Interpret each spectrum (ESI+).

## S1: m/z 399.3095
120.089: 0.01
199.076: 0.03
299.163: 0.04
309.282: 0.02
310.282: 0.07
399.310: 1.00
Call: Ion formula C21H44NaO5+; adduct and structure open. Another ion of the same compound would help confirm this. Retention 2.1 min.

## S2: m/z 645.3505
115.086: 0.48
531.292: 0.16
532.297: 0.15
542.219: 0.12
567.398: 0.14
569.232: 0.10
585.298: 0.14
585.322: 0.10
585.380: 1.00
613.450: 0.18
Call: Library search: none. No formula scored well. Small ions: 115.086 C5H11N2O+. Retention 2.2 min.

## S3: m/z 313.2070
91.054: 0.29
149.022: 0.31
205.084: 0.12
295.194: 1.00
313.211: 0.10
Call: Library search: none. No formula scored well. Losses from the precursor: H2O to 295.194. Small ions: 91.054 C7H7+. Retention 2.3 min.

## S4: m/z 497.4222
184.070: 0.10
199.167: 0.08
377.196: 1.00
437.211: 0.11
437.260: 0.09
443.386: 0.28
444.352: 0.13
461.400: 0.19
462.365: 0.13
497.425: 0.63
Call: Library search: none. No formula scored well. Losses from the precursor: 2 H2O to 461.400, 3 H2O to 443.386. Retention 2.3 min.

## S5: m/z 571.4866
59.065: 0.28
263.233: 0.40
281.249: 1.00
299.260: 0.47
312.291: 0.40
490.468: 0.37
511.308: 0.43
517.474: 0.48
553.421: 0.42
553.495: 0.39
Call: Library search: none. No formula scored well. Retention 2.3 min.

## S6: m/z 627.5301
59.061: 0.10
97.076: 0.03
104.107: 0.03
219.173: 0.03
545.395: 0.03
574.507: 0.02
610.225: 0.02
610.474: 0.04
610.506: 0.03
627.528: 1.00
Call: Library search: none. No formula scored well. Small ions: 104.107 C5H14NO+, 97.076 C5H9N2+, 59.061 C2H7N2+. Retention 2.4 min.

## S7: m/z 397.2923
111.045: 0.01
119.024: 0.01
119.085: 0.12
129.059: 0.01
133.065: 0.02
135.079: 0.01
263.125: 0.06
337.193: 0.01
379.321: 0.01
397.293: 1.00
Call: Ion formula probably C21H42NaO5+. Another ion of the same compound would help confirm this. (p = 0.67). Retention 2.5 min.
Peaks: m/z 111.045 C6H7O2+; m/z 119.085 C9H11+; m/z 133.065 C9H9O+; m/z 135.079 C9H11O+; m/z 397.293 C21H42NaO5+ precursor

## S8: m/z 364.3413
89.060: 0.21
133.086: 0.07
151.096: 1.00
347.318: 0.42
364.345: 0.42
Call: [M+NH4]+ of C20H42O4; probably 2-[2-(2-tetradecoxyethoxy)ethoxy]ethanol, CCCCCCCCCCCCCCOCCOCCOCCO or a near isomer. Class: Organooxygen compounds. (p = 0.72). Retention 2.6 min.
Candidates for C20H42O4 [M+NH4]+, with the chance of each: 2-[2-(2-tetradecoxyethoxy)ethoxy]ethanol, CCCCCCCCCCCCCCOCCOCCOCCO, p=72%; not listed, p=28%
Peaks: m/z 151.096 C6H15O4+; m/z 364.345 C20H46NO4+ precursor

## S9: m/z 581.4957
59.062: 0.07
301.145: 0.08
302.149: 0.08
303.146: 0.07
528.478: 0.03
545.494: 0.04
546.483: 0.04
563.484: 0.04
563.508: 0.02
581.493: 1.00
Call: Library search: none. No formula scored well. Losses from the precursor: H2O to 563.484. Retention 2.9 min.

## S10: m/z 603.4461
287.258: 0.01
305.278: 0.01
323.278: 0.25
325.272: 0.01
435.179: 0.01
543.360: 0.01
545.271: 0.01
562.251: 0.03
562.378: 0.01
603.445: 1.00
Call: Ion formula probably C31H64NaO9+. Another ion of the same compound would help confirm this. Retention 2.9 min.

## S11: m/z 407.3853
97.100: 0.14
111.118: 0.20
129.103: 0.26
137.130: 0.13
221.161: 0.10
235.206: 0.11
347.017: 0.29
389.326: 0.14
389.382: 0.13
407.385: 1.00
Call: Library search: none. No formula scored well. Small ions: 111.118 C8H15+. Retention 2.9 min.

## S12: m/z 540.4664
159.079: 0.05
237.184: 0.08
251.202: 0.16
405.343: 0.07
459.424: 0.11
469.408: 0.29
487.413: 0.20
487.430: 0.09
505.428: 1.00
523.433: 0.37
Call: Ion formula probably C32H62NO5+. (p = 0.73). Retention 2.9 min.
Peaks: m/z 159.079 C11H11O+; m/z 237.184 C15H25O2+; m/z 487.413 C32H55O3+; m/z 505.428 C32H57O4+; m/z 523.433 C32H59O5+

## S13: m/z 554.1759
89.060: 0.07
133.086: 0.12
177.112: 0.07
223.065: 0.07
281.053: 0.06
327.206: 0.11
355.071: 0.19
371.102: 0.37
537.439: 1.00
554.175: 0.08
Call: Likely siloxane background ion. A better scan would help confirm this. (p = 0.93). Retention 2.9 min.

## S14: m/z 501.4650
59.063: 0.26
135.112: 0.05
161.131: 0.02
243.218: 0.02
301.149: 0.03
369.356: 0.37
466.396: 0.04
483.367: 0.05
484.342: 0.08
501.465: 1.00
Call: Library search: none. No formula scored well. Small ions: 135.112 C5H15N2O2+. Retention 3.0 min.

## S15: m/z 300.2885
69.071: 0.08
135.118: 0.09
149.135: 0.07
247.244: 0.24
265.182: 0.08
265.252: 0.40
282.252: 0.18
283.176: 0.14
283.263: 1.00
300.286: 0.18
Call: Ion formula probably C18H38NO2+. The call may need more than this one scan. (p = 0.58). Retention 3.1 min.
Peaks: m/z 69.071 C5H9+; m/z 135.118 C10H15+; m/z 265.252 C18H33O+; m/z 283.263 C18H35O2+; m/z 300.286 C18H38NO2+ precursor

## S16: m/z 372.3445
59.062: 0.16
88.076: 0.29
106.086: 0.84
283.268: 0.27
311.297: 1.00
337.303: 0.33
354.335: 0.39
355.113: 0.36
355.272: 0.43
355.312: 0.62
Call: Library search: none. No formula scored well. Small ions: 106.086 C4H12NO2+, 88.076 C4H10NO+. Retention 3.1 min.

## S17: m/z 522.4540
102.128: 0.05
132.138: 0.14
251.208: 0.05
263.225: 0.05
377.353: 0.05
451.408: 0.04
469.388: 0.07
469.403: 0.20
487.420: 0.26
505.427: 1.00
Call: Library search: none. Formula candidates: C32H60NO4+ 0.86. Under C32H60NO4+: main product ions: 505.427 C32H57O4+, 469.403 C32H53O2+. Losses from the precursor: NH3 to 505.427. Retention 3.4 min.

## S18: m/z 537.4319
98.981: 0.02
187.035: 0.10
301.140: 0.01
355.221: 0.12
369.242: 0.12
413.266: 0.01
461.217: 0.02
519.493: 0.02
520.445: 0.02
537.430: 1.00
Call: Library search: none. No formula scored well. Retention 3.4 min.

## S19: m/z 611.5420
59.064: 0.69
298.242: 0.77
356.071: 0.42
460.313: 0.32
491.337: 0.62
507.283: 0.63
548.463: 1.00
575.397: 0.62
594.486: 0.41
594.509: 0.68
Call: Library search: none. No formula scored well. Retention 3.4 min.

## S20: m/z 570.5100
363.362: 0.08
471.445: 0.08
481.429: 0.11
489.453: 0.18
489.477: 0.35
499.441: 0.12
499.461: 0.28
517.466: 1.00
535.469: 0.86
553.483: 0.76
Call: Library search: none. Formula candidates: C34H68NO5+ 0.89. If right, neutral C34H64O5, [M+NH4]+. Under C34H68NO5+: fragments: 553.483 C34H65O5+, 535.469 C34H63O4+, 489.453 C29H61O5+, 363.362 C25H47O+. Losses from the precursor: NH3 to 553.483, H2O + NH3 to 535.469. Retention 3.4 min.

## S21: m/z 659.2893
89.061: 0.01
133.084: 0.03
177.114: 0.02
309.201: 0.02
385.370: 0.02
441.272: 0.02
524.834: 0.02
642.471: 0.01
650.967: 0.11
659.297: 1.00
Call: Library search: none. No formula scored well. Small ions: 89.061 C4H9O2+. Retention 3.4 min.

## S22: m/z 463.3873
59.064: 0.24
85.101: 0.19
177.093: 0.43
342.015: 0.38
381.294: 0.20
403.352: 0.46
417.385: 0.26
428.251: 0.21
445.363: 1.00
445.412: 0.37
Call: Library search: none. No formula scored well. Small ions: 85.101 C6H13+. Retention 3.5 min.

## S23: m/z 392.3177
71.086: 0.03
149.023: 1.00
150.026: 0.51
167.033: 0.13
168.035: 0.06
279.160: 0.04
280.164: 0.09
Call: Ion formula probably C24H42NO3+. The call may need more than this one scan. (p = 0.76). Retention 3.6 min.
Peaks: m/z 149.023 C8H5O3+

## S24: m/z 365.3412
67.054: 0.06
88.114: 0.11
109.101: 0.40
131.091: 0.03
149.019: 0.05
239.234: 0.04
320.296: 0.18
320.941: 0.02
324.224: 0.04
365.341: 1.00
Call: Ion formula probably C24H45O2+. Another ion of the same compound would help confirm this. (p = 0.71). Retention 3.6 min.
Peaks: m/z 67.054 C5H7+; m/z 109.101 C8H13+; m/z 365.341 C24H45O2+ precursor

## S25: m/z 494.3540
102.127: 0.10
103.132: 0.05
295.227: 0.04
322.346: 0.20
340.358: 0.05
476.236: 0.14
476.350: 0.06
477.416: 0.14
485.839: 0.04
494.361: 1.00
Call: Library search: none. No formula scored well. Small ions: 102.127 C6H16N+. Retention 3.8 min.

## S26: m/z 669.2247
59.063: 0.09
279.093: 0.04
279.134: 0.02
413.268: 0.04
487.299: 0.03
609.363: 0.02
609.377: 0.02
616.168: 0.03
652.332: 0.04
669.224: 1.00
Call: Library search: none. No formula scored well. Retention 3.9 min.

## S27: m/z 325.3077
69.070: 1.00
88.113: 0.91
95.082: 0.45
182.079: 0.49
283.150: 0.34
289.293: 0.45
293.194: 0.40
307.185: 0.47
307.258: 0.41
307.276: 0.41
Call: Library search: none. No formula scored well. Small ions: 69.070 C5H9+. Retention 4.2 min.

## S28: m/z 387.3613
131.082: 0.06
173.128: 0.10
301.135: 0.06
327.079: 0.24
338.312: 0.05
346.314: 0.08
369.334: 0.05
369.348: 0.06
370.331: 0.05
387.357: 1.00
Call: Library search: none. No formula scored well. Losses from the precursor: NH3 to 370.331, H2O to 369.348. Retention 4.2 min.

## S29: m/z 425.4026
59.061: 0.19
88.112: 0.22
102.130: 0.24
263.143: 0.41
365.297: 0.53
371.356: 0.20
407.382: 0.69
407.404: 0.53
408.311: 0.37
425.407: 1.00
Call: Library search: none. No formula scored well. Small ions: 88.112 C5H14N+, 59.061 C2H7N2+. Retention 4.3 min.

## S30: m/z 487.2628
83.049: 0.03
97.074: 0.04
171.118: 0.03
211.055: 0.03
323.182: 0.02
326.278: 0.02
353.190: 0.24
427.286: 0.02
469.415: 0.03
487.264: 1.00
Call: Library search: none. No formula scored well. Small ions: 171.118 C13H15+. Retention 4.3 min.

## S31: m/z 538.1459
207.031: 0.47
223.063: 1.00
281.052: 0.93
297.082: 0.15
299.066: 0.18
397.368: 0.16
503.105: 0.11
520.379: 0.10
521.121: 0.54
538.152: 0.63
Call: Likely siloxane background ion. (p = 0.95). Retention 4.3 min.

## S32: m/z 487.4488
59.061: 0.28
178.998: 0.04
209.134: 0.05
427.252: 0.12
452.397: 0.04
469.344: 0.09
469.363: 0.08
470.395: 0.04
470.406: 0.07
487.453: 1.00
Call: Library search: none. No formula scored well. Small ions: 59.061 C2H7N2+. Retention 4.6 min.

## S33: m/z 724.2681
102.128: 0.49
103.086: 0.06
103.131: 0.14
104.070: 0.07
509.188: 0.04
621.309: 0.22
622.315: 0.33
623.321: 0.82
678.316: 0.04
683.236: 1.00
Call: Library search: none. No formula scored well. Small ions: 104.070 C4H10NO2+, 103.086 C4H11N2O+, 102.128 C6H16N+. Retention 4.8 min.

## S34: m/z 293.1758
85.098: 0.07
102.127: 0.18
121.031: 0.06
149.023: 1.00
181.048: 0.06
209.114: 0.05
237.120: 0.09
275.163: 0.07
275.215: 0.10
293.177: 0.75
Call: Ion formula probably C17H25O4+. The call may need more than this one scan. (p = 0.58). Retention 4.8 min.
Candidates for C17H24O4 [M+H]+, with the chance of each: monoisononyl phthalate, CC(C)CCCCCCOC(=O)c1ccccc1C(=O)O, p=7%; 1-O-butyl 2-O-pentyl benzene-1,2-dicarboxylate, CCCCCOC(=O)c1ccccc1C(=O)OCCCC, p=4%; not listed, p=89%
Peaks: m/z 149.023 C8H5O3+; m/z 181.048 C9H9O4+; m/z 275.163 C17H23O3+; m/z 293.177 C17H25O4+ precursor

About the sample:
Source: Homo sapiens
Study design: Plasma from patients in an intensive weight management clinic was profiled by untargeted metabolomics. Patients differed in glycemic status (normoglycemic, pre-diabetic, diabetic) and in the presence of neuropathy. The design supports comparing these groups.
Neuropathy: Neuropathy
Clinical group: Diabetic
Method: reversed-phase LC-MS QTOF positive mode
Material: plasma
Title: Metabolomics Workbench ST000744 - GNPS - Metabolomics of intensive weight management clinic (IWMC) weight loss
